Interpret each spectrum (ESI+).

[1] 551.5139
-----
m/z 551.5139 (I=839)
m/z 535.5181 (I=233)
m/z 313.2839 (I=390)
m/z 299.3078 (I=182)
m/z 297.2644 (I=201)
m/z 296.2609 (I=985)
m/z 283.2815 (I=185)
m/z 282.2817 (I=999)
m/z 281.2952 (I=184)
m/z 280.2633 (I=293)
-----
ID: Best ion formula, uncertain: C34H67N2O3+. A better scan would help confirm this. It comes off at 8.0 min.

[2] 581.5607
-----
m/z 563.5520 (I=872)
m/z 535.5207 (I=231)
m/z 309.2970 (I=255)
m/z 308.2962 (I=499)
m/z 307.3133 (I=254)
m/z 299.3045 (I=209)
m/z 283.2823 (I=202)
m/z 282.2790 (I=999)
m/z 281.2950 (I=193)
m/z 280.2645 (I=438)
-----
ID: Fragments: 563.5520 C36H71N2O2+, 308.2962 C20H38NO+, 282.2790 C18H36NO+. Likely formula C36H72N2O3 ([M+H]+, ion C36H73N2O3+). Likely class: Fatty Acyls. It comes off at 8.5 min.
Structure candidates for C36H72N2O3 [M+H]+, most likely first: CCCCCCCCCCCCCCCC(=O)NCCNC(=O)CCCCCCCCCCC(O)CCCCCC (in silico) 0.12; not listed 0.88

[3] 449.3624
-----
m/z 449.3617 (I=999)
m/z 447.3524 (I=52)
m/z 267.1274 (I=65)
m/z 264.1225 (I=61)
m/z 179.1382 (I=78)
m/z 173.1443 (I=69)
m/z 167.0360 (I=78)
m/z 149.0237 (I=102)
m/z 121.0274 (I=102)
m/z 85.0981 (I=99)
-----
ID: Best ion formula, uncertain: C26H50NaO4+. Another ion of the same compound would help confirm this. It comes off at 8.5 min.

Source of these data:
Species named by the depositors: Homo sapiens
MS platform: maXis
Extract: SPE, 100% methanol elution
Setting: aerobic
Method: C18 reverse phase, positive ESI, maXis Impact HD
Material: culture supernatant
Strain: Lactobacillus crispatus EX533959VC07
Medium: brain heart infusion broth
Project: HMP cultures full set
Accession: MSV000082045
